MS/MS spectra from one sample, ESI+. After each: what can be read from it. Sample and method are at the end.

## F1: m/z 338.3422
	55.0178; 204 C3H3O+
	55.0546; 999 C4H7+
	57.0332; 97 C3H5O+
	57.0700; 464 C4H9+
	58.0722; 158
	69.0702; 295 C5H9+
	72.0811; 100 C4H10N+
	79.0537; 99 C6H7+
	81.0692; 82 C6H9+
	97.0653; 69 C6H9O+
	105.0682; 127
	121.0996; 115
	143.0458; 94
	167.2173; 128
Call: Likely formula C22H43NO ([M+H]+, ion C22H44NO+). Eluted at 532 s.

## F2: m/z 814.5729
	57.0702; 79 C4H9+
	71.0855; 32 C5H11+
	85.1017; 71 C6H13+
	86.0964; 64 C5H12N+
	113.1321; 28 C8H17+
	184.0726; 217
	631.5033; 33
	755.4976; 200 C43H73NaO7P+ loss of C3H9N
	755.5323; 85
	756.4967; 52
	756.5380; 29
	757.5046; 51
	758.5153; 23
	814.5724; 999 precursor
Call: Ion formula probably C46H82NNaO7P+. A better scan would help confirm this. Eluted at 533 s.

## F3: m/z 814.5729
	55.0543; 78 C4H7+
	57.0332; 138 C3H5O+
	57.0699; 448 C4H9+
	71.0849; 265 C5H11+
	73.0286; 68 C3H5O2+
	79.0537; 69 C6H7+
	83.0858; 105 C6H11+
	85.1010; 110 C6H13+
	86.0963; 782 C5H12N+
	104.1063; 999 C5H14NO+
	124.9994; 67
	132.1016; 146 C6H14NO2+
	146.9815; 487 C2H5NaO4P+
	184.0731; 628
Call: Tentatively the lipid PC O-38:6 (C46H82NO7P, [M+Na]+). A better scan would help confirm this. Eluted at 533 s.

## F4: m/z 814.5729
	57.0701; 299 C4H9+
	71.0854; 163 C5H11+
	85.1008; 141 C6H13+
	86.0961; 550 C5H12N+
	104.1063; 263 C5H14NO+
	146.9816; 505 C2H5NaO4P+
	184.0728; 999
	609.5239; 129 C41H69O3+
	631.5054; 227
	632.5569; 134
	755.5019; 216
	756.4996; 135
	756.5460; 122 C46H77O6P+•
	757.5153; 160
Call: Ion formula probably C46H82NNaO7P+. Likely class: Glycerophospholipids. Eluted at 534 s.

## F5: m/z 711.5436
	57.0694; 39
	60.0809; 118 C3H10N+
	86.0962; 462 C5H12N+
	104.1062; 39
	125.0000; 157 C2H6O4P+
	146.9806; 42
	184.0729; 999 C5H15NO4P+
	185.0751; 60
Call: Tentatively the lipid SM 35:4;O2 (C40H75N2O6P, [M+H]+). A better scan would help confirm this. Eluted at 535 s.

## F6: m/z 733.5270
	86.0947; 20
	95.0838; 18
	184.0727; 585
	185.0770; 47
	531.3369; 26
	550.4621; 141
	551.4635; 52
	553.4200; 18
	674.4509; 208 C37H66NNaO6P+ loss of C3H9N
	675.4506; 185
	733.5239; 999 precursor
Call: Ion formula probably C40H75N2NaO6P+. Eluted at 535 s.

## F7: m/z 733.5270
	56.0501; 90 C3H6N+
	67.0543; 200 C5H7+
	77.0381; 112 C6H5+
	79.0537; 108 C6H7+
	81.0687; 97 C6H9+
	83.0863; 104
	85.0271; 312
	86.0967; 503 C5H12N+
	93.0682; 127
	124.9991; 291 C2H6O4P+
	146.9814; 397
	167.9770; 102
	184.0730; 999 C5H15NO4P+
	185.0757; 95
Call: Tentatively the lipid SM 37:7;O2 (C42H73N2O6P, [M+H]+). Eluted at 535 s.

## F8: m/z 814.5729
	57.0700; 185 C4H9+
	71.0849; 162 C5H11+
	85.1008; 209 C6H13+
	86.0966; 430 C5H12N+
	104.1069; 296 C5H14NO+
	146.9806; 512 C2H5NaO4P+
	184.0729; 999
	631.5057; 290
	632.5073; 177
	755.5000; 311 C43H73NaO7P+ loss of C3H9N
	755.5387; 180 C46H76O6P+ loss of H6NNaO
	756.5008; 316 C43H74NaO7P+•
	756.5447; 142
	757.5112; 142 C43H75NaO7P+ loss of C3H7N
Call: Ion formula probably C46H82NNaO7P+. Eluted at 537 s.

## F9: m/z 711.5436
	57.0693; 55 C4H9+
	60.0805; 99 C3H10N+
	71.0726; 42
	86.0961; 579 C5H12N+
	87.0988; 33
	93.0691; 44 C7H9+
	95.0845; 42 C7H11+
	98.9831; 37
	104.1082; 34
	117.0692; 33
	124.9996; 302 C2H6O4P+
	166.0643; 42 C12H8N+
	184.0732; 999 C5H15NO4P+
	185.0767; 69
Call: Tentatively the lipid SM 35:4;O2 (C40H75N2O6P, [M+H]+). A better scan would help confirm this. Eluted at 538 s.

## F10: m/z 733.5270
	86.0960; 140 C5H12N+
	89.0589; 52
	184.0726; 435
	185.0776; 56
	186.0770; 54
	358.2181; 51
	549.5286; 33 C33H70N2NaO2+
	550.4584; 220
	551.4613; 45
	674.4507; 277 C37H66NNaO6P+ loss of C3H9N
	675.4550; 112
	676.4511; 48 C36H66N2NaO6P+•
	715.5926; 31
	733.5278; 999 precursor
Call: Ion formula probably C40H75N2NaO6P+. Eluted at 538 s.

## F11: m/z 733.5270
	55.0542; 89 C4H7+
	60.0811; 112 C3H10N+
	69.0702; 121 C5H9+
	81.0682; 94
	85.0276; 138 C4H5O2+
	86.0969; 883 C5H12N+
	91.0559; 100
	93.0684; 113
	107.0844; 113 C8H11+
	115.0848; 95
	125.0001; 105 C2H6O4P+
	146.9819; 514
	184.0730; 999 C5H15NO4P+
	185.0771; 222
Call: Likely the lipid SM 37:7;O2 (C42H73N2O6P, [M+H]+). Eluted at 538 s.

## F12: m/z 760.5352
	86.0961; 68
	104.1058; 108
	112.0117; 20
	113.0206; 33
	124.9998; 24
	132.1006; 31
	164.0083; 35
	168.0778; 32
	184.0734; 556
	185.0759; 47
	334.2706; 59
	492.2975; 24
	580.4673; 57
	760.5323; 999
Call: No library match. Formula: undetermined. Neutral losses: C6H12O6 to 580.4673. By mass alone: 86.0961 C5H12N+. Eluted at 538 s.

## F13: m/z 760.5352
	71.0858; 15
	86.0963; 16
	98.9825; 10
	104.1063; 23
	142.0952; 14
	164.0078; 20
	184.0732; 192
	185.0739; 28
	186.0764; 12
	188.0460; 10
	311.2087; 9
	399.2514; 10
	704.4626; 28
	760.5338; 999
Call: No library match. Formula: undetermined. By mass alone: 104.1063 C5H14NO+, 86.0963 C5H12N+, 71.0858 C5H11+. Eluted at 539 s.

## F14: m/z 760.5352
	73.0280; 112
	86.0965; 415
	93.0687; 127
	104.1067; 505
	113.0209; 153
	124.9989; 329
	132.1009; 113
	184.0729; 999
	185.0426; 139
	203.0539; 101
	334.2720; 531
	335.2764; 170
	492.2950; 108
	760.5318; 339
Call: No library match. Formula: undetermined. By mass alone: 104.1067 C5H14NO+, 86.0965 C5H12N+, 73.0280 C3H5O2+. Eluted at 539 s.

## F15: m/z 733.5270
	145.1013; 24 C11H13+
	184.0712; 276
	185.0741; 48
	186.0746; 39
	361.2709; 45
	378.2762; 38
	388.2037; 26
	523.3831; 47
	550.4573; 203
	551.4682; 140
	674.4509; 284 C37H66NNaO6P+ loss of C3H9N
	675.4553; 190 C37H67NNaO6P+•
	717.2217; 32
	733.5254; 999 precursor
Call: Ion formula probably C40H75N2NaO6P+. Eluted at 540 s.

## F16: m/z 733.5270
	85.0268; 69
	86.0964; 342 C5H12N+
	97.0636; 60 C6H9O+
	104.1050; 61
	117.0700; 65 C9H9+
	146.9800; 294 C4N2NaO3+
	184.0731; 999
	185.0754; 155
	243.1216; 51
	255.1569; 47
	550.4594; 920
	551.4612; 533
	552.4650; 150
	674.4466; 69 C37H66NNaO6P+ loss of C3H9N
Call: Ion formula probably C40H75N2NaO6P+. Eluted at 540 s.

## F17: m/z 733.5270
	55.0539; 90 C4H7+
	57.0698; 108 C4H9+
	71.0722; 131
	86.0963; 999 C5H12N+
	87.0995; 129
	91.0535; 91 C7H7+
	93.0699; 274 C7H9+
	124.9983; 90 C4HN2O3+
	133.1005; 104 C10H13+
	143.0831; 95
	146.0944; 103
	146.9804; 300
	184.0723; 872 C5H15NO4P+
	186.0766; 208
Call: Tentatively the lipid SM 37:7;O2 (C42H73N2O6P, [M+H]+). Eluted at 540 s.

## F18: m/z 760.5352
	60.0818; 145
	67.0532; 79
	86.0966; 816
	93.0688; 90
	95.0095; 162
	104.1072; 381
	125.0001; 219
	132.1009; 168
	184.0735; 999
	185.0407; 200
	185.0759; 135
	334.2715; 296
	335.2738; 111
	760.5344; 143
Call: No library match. Formula: undetermined. By mass alone: 104.1072 C5H14NO+, 93.0688 C7H9+, 86.0966 C5H12N+, 67.0532 C5H7+. Eluted at 540 s.

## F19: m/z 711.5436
	57.0702; 45 C4H9+
	60.0813; 66 C3H10N+
	86.0963; 690 C5H12N+
	98.9833; 90 H4O4P+
	104.1063; 58 C5H14NO+
	124.9998; 226 C2H6O4P+
	166.0633; 53
	184.0729; 999 C5H15NO4P+
	185.0750; 114
Call: Tentatively the lipid SM 35:4;O2 (C40H75N2O6P, [M+H]+). A better scan would help confirm this. Eluted at 541 s.

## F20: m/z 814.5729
	86.0966; 91 C5H12N+
	146.9795; 82
	184.0737; 219
	631.5004; 70
	632.5050; 38
	748.4876; 35
	755.4985; 269 C43H73NaO7P+ loss of C3H9N
	755.5410; 192
	756.5038; 90
	756.5449; 83
	757.5016; 31 C42H73NNaO7P+•
	757.5469; 56
	758.5164; 65 C43H76NaO7P+•
	814.5719; 999 precursor
Call: Likely formula C46H82NO7P ([M+Na]+, ion C46H82NNaO7P+). Eluted at 541 s.

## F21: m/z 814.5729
	57.0336; 119 C3H5O+
	71.0851; 183 C5H11+
	85.1013; 158 C6H13+
	86.0962; 405 C5H12N+
	104.1073; 172 C5H14NO+
	132.1010; 92 C6H14NO2+
	146.9811; 409 C2H5NaO4P+
	184.0730; 999
	631.5054; 289
	632.5129; 151
	755.4970; 242 C43H73NaO7P+ loss of C3H9N
	755.5365; 119
	756.5008; 164 C43H74NaO7P+•
	756.5457; 157 C46H77O6P+•
Call: Ion formula probably C46H82NNaO7P+. Eluted at 541 s.

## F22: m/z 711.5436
	57.0704; 79 C4H9+
	60.0809; 162 C3H10N+
	71.0726; 55
	83.0861; 30
	85.0268; 38
	86.0963; 519 C5H12N+
	104.1052; 59
	124.9988; 256
	146.9813; 41
	184.0730; 999 C5H15NO4P+
	185.0756; 77
Call: Tentatively the lipid SM 35:4;O2 (C40H75N2O6P, [M+H]+). A better scan would help confirm this. Eluted at 543 s.

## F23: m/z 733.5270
	79.0536; 70 C6H7+
	83.0861; 49 C6H11+
	86.0962; 565 C5H12N+
	87.0919; 45 C4H11N2+
	89.0557; 48
	119.0852; 87 C9H11+
	146.9811; 101 C2H5NaO4P+
	164.0075; 48 C2H8NNaO4P+
	184.0726; 753
	186.0780; 43
	550.4600; 999
	551.4608; 469
	552.4645; 81
	674.4489; 98 C37H66NNaO6P+ loss of C3H9N
Call: Tentatively the lipid SM 35:4;O2 (C40H75N2O6P, [M+Na]+). Eluted at 544 s.

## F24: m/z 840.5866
	83.0860; 270 C6H11+
	86.0962; 842 C5H12N+
	97.1009; 277 C7H13+
	146.9811; 999 C2H5NaO4P+
	184.0731; 818
	635.5410; 174
	657.5181; 525
	658.5287; 379
	659.5011; 396
	659.5300; 336
	660.5051; 405 C38H72NNaO4P+
	781.5115; 598 C45H75NaO7P+ loss of C3H9N
	782.5203; 298 C45H76NaO7P+•
	783.5278; 300 C45H77NaO7P+ loss of C3H7N
Call: Tentatively the lipid PC O-40:7 (C48H84NO7P, [M+Na]+). Eluted at 544 s.

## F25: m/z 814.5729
	57.0692; 50 C4H9+
	86.0971; 65 C5H12N+
	184.0728; 215
	185.0753; 63
	233.9085; 24
	609.5163; 27
	631.5104; 27
	755.4976; 272 C43H73NaO7P+ loss of C3H9N
	755.5371; 174 C46H76O6P+ loss of H6NNaO
	756.4986; 114
	756.5486; 64
	757.5052; 55
	757.5378; 38
	814.5732; 999 precursor
Call: Likely formula C46H82NO7P ([M+Na]+, ion C46H82NNaO7P+). Eluted at 545 s.

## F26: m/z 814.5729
	57.0699; 205 C4H9+
	71.0849; 86 C5H11+
	86.0966; 314 C5H12N+
	104.1068; 93 C5H14NO+
	146.9817; 338 C2H5NaO4P+
	184.0734; 999
	631.5042; 251
	632.5092; 304 C37H72NNaO3P+
	633.5139; 92
	755.4957; 341 C43H73NaO7P+ loss of C3H9N
	755.5389; 178 C46H76O6P+ loss of H6NNaO
	756.4985; 127
	756.5485; 196
	757.5124; 148 C43H75NaO7P+ loss of C3H7N
Call: Ion formula probably C46H82NNaO7P+. Eluted at 545 s.

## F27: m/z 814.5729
	85.1011; 36 C6H13+
	86.0950; 53
	146.9792; 31
	184.0729; 440
	313.1248; 35
	431.2031; 38
	587.5053; 29
	631.4999; 31
	755.4991; 240 C43H73NaO7P+ loss of C3H9N
	755.5386; 228 C46H76O6P+ loss of H6NNaO
	756.5227; 103
	757.5084; 81 C43H75NaO7P+ loss of C3H7N
	757.5392; 62
	814.5730; 999 precursor
Call: Ion formula probably C46H82NNaO7P+. A better scan would help confirm this. Eluted at 546 s.

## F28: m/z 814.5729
	57.0335; 130 C3H5O+
	71.0856; 179 C5H11+
	86.0961; 486 C5H12N+
	104.1060; 131 C5H14NO+
	146.9814; 426 C2H5NaO4P+
	184.0730; 999
	631.5057; 169
	632.5081; 174
	755.5002; 306 C43H73NaO7P+ loss of C3H9N
	755.5380; 121 C46H76O6P+ loss of H6NNaO
	756.5009; 224 C43H74NaO7P+•
	756.5471; 130 C46H77O6P+•
	757.5160; 109
	757.5459; 95 C44H79NaO6P+ loss of C2H3NO
Call: Ion formula probably C46H82NNaO7P+. Likely class: Glycerophospholipids. Eluted at 547 s.

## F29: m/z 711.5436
	57.0694; 36
	60.0810; 168 C3H10N+
	69.0718; 34
	86.0964; 547 C5H12N+
	97.0656; 33
	97.1023; 50
	104.1070; 36
	124.9996; 356 C2H6O4P+
	126.0023; 34
	184.0730; 999 C5H15NO4P+
	185.0750; 151
	434.2706; 34
Call: Tentatively the lipid SM 35:4;O2 (C40H75N2O6P, [M+H]+). This ion alone may not settle the call. Eluted at 548 s.

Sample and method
Organism or sample type: Tunicata
MS platform: 6545 Q-TOF LC/MS
Preparation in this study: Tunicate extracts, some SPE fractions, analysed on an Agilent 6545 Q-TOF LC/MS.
Method: Agilent 6545 Q-TOF LC/MS
Material: tunicate
Study: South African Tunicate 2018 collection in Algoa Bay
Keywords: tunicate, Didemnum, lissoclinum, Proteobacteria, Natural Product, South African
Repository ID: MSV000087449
